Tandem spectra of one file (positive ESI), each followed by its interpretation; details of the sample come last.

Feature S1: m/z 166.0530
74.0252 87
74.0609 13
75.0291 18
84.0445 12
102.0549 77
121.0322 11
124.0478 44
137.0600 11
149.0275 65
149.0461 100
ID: Tentative composition C5H12NO3S+. The call may need more than this one scan. Much of the strong signal is not assigned to this ion. Retention 0.3 min.

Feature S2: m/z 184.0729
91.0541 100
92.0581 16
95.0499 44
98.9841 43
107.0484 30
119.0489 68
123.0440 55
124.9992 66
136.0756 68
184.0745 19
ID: Tentative composition C5H15NO4P+. This scan alone may not settle the call. Confidence 0.85. Retention 0.3 min.
Peak formulas, by exact mass: 98.9841 = H4O4P+ loss of C5H11N; 124.9992 = C2H6O4P+ loss of C3H9N; 184.0745 = C5H15NO4P+ (precursor)

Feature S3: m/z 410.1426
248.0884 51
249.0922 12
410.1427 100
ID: C17H25NNaO9+; most likely C17H25NO9 as [M+Na]+. No structure assigned. Another ion of the same compound would help confirm this. Confidence 0.90. Retention 0.8 min.
Peak formulas, by exact mass: 248.0884 = C11H15NNaO4+; 410.1427 = C17H25NNaO9+ (precursor)

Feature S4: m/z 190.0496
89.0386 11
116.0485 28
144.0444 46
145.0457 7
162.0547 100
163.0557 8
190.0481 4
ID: Likely Kynurenic acid, O=C(O)c1cc(=O)c2ccccc2[nH]1 (C10H7NO3, [M+H]+). Confidence 0.79. Retention 1.3 min.
Structure candidates for C10H7NO3 [M+H]+, most likely first: Kynurenic acid, O=C(O)c1cc(=O)c2ccccc2[nH]1 79%; 8-hydroxy-2-quinolinecarboxylic acid, O=C(O)c1ccc2cccc(O)c2n1 5%; something else 16%
Peak formulas, by exact mass: 89.0386 = C7H5+; 116.0485 = C8H6N+ loss of C2H2O3; 144.0444 = C9H6NO+ loss of CH2O2; 162.0547 = C9H8NO2+ loss of CO; 190.0481 = C10H8NO3+ (precursor)

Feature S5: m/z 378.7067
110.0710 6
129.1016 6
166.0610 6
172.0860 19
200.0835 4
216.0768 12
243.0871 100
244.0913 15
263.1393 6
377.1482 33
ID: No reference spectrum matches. No formula scored well. Fragments with one fitting formula: 172.0860 C10H10N3+, 110.0710 C5H8N3+. Retention 3.3 min.

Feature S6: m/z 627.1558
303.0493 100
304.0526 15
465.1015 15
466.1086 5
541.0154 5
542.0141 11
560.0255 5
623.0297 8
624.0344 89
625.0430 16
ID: The ion is C27H31O17+. Retention 3.5 min.

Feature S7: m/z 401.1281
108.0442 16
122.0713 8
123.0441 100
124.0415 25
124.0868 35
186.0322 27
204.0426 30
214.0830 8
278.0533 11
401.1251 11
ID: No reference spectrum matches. No formula scored well. Fragments with one fitting formula: 124.0868 C6H10N3+, 123.0441 C7H7O2+. Retention 4.4 min.

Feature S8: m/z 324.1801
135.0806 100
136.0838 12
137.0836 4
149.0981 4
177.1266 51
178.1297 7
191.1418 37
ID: Tentative composition C17H26NO5+. Confidence 0.89. Retention 4.9 min.
Peak formulas, by exact mass: 135.0806 = C9H11O+; 177.1266 = C12H17O+

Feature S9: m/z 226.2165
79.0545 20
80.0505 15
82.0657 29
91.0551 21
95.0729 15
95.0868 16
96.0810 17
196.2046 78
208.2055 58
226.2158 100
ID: The ion is C14H28NO+. Retention 5.4 min.

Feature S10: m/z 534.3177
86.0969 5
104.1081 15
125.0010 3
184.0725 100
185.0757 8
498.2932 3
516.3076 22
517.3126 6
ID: A weak lead: LPC 18:3;O, C26H48NO8P, [M+H]+. Confidence 0.50. Retention 5.5 min.
Peak formulas, by exact mass: 86.0969 = C5H12N+; 184.0725 = C5H15NO4P+; 516.3076 = C26H47NO7P+ loss of H2O

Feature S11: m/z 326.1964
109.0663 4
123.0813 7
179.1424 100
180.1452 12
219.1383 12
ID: Tentative composition C17H28NO5+. Confidence 0.86. Retention 5.9 min.
Peak formulas, by exact mass: 123.0813 = C8H11O+; 179.1424 = C12H19O+; 219.1383 = C14H19O2+

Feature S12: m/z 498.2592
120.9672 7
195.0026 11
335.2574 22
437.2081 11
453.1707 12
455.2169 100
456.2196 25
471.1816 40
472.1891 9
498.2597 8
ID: A weak lead: LPE 18:3, C23H42NO7P, [M+Na]+. Confidence 0.62. Retention 6.5 min.
Peak formulas, by exact mass: 195.0026 = C3H9NaO6P+; 335.2574 = C21H35O3+; 437.2081 = C21H35NaO6P+ loss of C2H7NO; 455.2169 = C21H37NaO7P+ loss of C2H5N; 498.2597 = C23H42NNaO7P+ (precursor)

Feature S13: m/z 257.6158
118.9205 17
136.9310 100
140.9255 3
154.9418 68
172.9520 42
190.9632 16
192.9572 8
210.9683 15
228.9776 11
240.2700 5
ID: Likely inorganic or metal-containing ion. Confidence 0.80. Retention 6.5 min.

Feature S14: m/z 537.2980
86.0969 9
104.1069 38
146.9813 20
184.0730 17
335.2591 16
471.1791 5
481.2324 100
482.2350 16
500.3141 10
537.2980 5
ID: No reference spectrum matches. No formula scored well. Fragments with one fitting formula: 104.1069 C5H14NO+, 86.0969 C5H12N+. Retention 6.5 min.

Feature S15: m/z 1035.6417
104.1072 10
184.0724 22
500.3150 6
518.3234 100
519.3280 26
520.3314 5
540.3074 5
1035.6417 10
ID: Tentative composition C52H97N2O14P2+. Class: Glycerophospholipids. Confidence 0.76. Retention 6.5 min.
Peak formulas, by exact mass: 104.1072 = C5H14NO+; 184.0724 = C5H15NO4P+; 518.3234 = C26H49NO7P+; 1035.6417 = C52H97N2O14P2+ (precursor)

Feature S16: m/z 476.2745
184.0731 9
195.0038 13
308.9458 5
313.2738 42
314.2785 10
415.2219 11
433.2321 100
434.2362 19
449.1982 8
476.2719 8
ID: A weak lead: LPE 16:0, C21H44NO7P, [M+Na]+. Confidence 0.58. Retention 7.0 min.
Peak formulas, by exact mass: 195.0038 = C3H9NaO6P+; 313.2738 = C19H37O3+; 415.2219 = C19H37NaO6P+ loss of C2H7NO; 433.2321 = C19H39NaO7P+ loss of C2H5N; 476.2719 = C21H44NNaO7P+ (precursor)

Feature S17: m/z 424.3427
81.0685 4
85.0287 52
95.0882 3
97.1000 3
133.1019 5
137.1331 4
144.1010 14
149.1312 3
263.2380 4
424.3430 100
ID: The ion is C25H46NO4+. Confidence 1.00. Retention 7.2 min.
Peak formulas, by exact mass: 85.0287 = C4H5O2+; 133.1019 = C10H13+; 137.1331 = C10H17+; 144.1010 = C7H14NO2+; 263.2380 = C18H31O+; 424.3430 = C25H46NO4+ (precursor)

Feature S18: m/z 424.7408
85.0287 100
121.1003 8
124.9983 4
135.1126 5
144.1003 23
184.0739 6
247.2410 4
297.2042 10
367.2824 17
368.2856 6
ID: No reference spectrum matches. No formula scored well. Fragments with one fitting formula: 135.1126 C5H15N2O2+, 121.1003 C9H13+, 85.0287 C4H5O2+. Retention 7.6 min.

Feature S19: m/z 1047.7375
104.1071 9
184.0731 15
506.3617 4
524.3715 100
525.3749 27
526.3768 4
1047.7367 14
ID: The ion is C52H109N2O14P2+. Much of the strong signal is not assigned to this ion. Retention 7.7 min.

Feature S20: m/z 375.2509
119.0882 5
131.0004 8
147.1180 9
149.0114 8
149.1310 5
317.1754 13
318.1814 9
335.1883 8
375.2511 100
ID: The ion is C21H36NaO4+. Another ion of the same compound would help confirm this. Retention 7.7 min.

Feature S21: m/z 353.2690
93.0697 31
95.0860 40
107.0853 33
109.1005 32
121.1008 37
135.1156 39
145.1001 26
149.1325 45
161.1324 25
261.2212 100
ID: A weak lead: MG 18:3, C21H36O4, [M+H]+. Confidence 0.56. Retention 7.7 min.
Peak formulas, by exact mass: 93.0697 = C7H9+; 95.0860 = C7H11+; 107.0853 = C8H11+; 109.1005 = C8H13+; 121.1008 = C9H13+; 149.1325 = C11H17+; 161.1324 = C12H17+; 261.2212 = C18H29O+ loss of C3H8O3

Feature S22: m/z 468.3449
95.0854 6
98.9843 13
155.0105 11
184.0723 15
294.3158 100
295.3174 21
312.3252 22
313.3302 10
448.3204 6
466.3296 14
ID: Probably LPE O-18:0, C23H50NO6P, as [M+H]+. Confidence 0.87. Retention 7.8 min.
Peak formulas, by exact mass: 95.0854 = C7H11+; 98.9843 = H4O4P+; 155.0105 = C3H8O5P+; 184.0723 = C5H15NO4P+; 294.3158 = C20H40N+; 312.3252 = C20H42NO+

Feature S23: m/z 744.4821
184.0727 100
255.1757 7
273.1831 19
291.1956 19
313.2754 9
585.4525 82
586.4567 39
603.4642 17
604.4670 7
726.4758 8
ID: Tentative composition C39H71NO10P+. Confidence 0.83. Retention 8.3 min.
Peak formulas, by exact mass: 184.0727 = C5H15NO4P+; 291.1956 = C18H27O3+; 585.4525 = C37H61O5+; 603.4642 = C37H63O6+

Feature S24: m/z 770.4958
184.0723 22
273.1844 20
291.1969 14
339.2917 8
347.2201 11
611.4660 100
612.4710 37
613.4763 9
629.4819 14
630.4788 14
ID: Tentative composition C41H73NO10P+. Confidence 0.68. Retention 8.4 min.
Peak formulas, by exact mass: 184.0723 = C5H15NO4P+; 273.1844 = C18H25O2+; 291.1969 = C18H27O3+; 347.2201 = C21H31O4+; 630.4788 = C39H67O4P+•

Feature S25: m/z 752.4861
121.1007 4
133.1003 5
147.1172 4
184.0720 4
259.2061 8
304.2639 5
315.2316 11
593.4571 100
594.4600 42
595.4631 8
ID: Tentative composition C41H71NO9P+. Confidence 0.74. Retention 8.5 min.
Peak formulas, by exact mass: 121.1007 = C9H13+; 133.1003 = C10H13+; 259.2061 = C18H27O+; 304.2639 = C20H34NO+; 315.2316 = C21H31O2+; 593.4571 = C39H61O4+

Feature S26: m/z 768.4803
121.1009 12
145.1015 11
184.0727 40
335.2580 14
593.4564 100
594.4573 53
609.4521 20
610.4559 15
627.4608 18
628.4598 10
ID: Tentative composition C41H71NO10P+. Confidence 0.65. Retention 8.6 min.
Peak formulas, by exact mass: 121.1009 = C9H13+; 145.1015 = C11H13+; 184.0727 = C5H15NO4P+; 335.2580 = C21H35O3+; 609.4521 = C39H61O5+; 627.4608 = C39H63O6+; 628.4598 = C38H62NO6+

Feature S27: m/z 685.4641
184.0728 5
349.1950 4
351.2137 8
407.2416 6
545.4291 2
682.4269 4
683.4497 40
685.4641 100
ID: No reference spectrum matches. Tentative formulas, best first: C36H65N2O10+, score 0.09. Retention 8.7 min.

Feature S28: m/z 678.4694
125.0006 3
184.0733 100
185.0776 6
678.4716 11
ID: Probably PC 27:1;O, C35H68NO9P, as [M+H]+. Confidence 0.71. Retention 8.7 min.
Peak formulas, by exact mass: 184.0733 = C5H15NO4P+; 678.4716 = C35H69NO9P+ (precursor)

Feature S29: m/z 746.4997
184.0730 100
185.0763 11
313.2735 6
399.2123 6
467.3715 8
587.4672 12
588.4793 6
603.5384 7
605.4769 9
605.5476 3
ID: Tentative composition C39H73NO10P+. Class: Glycerophospholipids. Confidence 0.85. Retention 8.8 min.
Peak formulas, by exact mass: 184.0730 = C5H15NO4P+; 313.2735 = C19H37O3+; 467.3715 = C28H51O5+; 587.4672 = C37H63O5+; 605.4769 = C37H65O6+

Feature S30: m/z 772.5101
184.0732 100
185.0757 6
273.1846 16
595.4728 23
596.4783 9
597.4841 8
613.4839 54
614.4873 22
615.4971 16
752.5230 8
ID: Tentative composition C41H75NO10P+. Confidence 0.68. Retention 8.8 min.
Peak formulas, by exact mass: 184.0732 = C5H15NO4P+; 273.1846 = C18H25O2+; 595.4728 = C39H63O4+; 597.4841 = C32H70O7P+; 613.4839 = C39H65O5+; 615.4971 = C39H67O5+

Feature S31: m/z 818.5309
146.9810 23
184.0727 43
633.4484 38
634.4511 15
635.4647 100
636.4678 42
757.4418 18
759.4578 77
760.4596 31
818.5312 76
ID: C44H78NNaO9P+; most likely C44H78NO9P as [M+Na]+. No structure assigned. Confidence 0.80. Retention 9.0 min.
Peak formulas, by exact mass: 146.9810 = C2H5NaO4P+; 759.4578 = C41H69NaO9P+ loss of C3H9N; 818.5312 = C44H78NNaO9P+ (precursor)

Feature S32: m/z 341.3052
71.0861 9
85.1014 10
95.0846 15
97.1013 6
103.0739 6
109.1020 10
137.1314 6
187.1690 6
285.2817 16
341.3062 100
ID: The ion is C21H41O3+. Class: Glycerolipids. This scan alone may not settle the call. Confidence 0.98. Retention 9.1 min.
Peak formulas, by exact mass: 71.0861 = C5H11+; 85.1014 = C6H13+; 95.0846 = C7H11+; 97.1013 = C7H13+; 109.1020 = C8H13+; 187.1690 = C11H23O2+; 341.3062 = C21H41O3+ (precursor)

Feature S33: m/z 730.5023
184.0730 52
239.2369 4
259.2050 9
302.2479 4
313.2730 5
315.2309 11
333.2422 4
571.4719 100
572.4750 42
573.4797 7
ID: Tentative composition C39H73NO9P+. Confidence 0.65. Retention 9.2 min.
Peak formulas, by exact mass: 184.0730 = C5H15NO4P+; 239.2369 = C16H31O+; 259.2050 = C18H27O+; 302.2479 = C20H32NO+; 313.2730 = C19H37O3+; 315.2309 = C21H31O2+; 571.4719 = C37H63O4+

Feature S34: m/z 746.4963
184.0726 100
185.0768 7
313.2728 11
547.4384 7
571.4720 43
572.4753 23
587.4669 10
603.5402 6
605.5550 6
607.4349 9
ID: A weak lead: PS 33:2, C39H72NO10P, [M+H]+. Confidence 0.66. Retention 9.2 min.
Peak formulas, by exact mass: 184.0726 = C5H15NO4P+; 313.2728 = C19H37O3+; 571.4720 = C37H63O4+; 587.4669 = C37H63O5+; 607.4349 = C32H64O8P+

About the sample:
Source given for the study: food metagenome
Acquired on: maXis
Material: silkworm
Method: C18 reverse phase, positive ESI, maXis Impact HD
Extract: ethanol-water (19:1)
Data set: GFOP - Food - Italy - Italy plate2
